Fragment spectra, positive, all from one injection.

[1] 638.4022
strong (>30%): 134.0596 [C8H8NO+] 152.0702 [C8H10NO2+] 638.4053 [precursor]
medium (5-30%): 135.0651 184.0715 [C9H12O4+•] 187.1554 205.1580 [C14H21O+] 508.2779 [C31H40O6+•] 554.2752 571.2874
Interpretation: Best ion formula, uncertain: C38H56NO7+. (p = 0.55). Retention 8.7 min.

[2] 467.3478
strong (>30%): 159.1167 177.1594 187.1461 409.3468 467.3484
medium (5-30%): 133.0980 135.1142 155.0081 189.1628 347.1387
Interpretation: Fragments with one fitting formula: 159.1167 C12H15+. Retention 8.8 min.

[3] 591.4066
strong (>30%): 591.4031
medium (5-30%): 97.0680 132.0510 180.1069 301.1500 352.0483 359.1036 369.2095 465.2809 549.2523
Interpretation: Best ion formula, uncertain: C29H60NaO10+. This ion alone may not settle the call. Retention 9.1 min.

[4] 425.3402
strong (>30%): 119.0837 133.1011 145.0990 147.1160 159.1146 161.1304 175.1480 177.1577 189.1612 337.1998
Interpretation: Best ion formula, uncertain: C29H45O2+. Retention 9.1 min.

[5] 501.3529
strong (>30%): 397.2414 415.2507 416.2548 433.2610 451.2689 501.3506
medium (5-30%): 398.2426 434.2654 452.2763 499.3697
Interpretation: Unknown. Retention 9.2 min.

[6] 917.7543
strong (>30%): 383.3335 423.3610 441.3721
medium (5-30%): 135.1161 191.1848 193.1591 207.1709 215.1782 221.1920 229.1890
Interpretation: Best ion formula, uncertain: C60H101O6+. Retention 9.4 min.

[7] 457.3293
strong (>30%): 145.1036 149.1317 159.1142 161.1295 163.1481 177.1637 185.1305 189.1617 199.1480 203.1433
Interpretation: Fragments with one fitting formula: 163.1481 C12H19+, 149.1317 C11H17+. Retention 9.5 min.

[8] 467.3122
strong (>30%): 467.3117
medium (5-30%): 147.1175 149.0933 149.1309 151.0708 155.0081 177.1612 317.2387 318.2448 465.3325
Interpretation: Best ion formula, uncertain: C28H44NaO4+. Retention 9.6 min.

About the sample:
Organism or sample type: Mus musculus
MS platform: maXis
Preparation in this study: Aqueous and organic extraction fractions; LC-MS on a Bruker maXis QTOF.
Material: stool
Extract: aqueous
Study: Mouse dataset
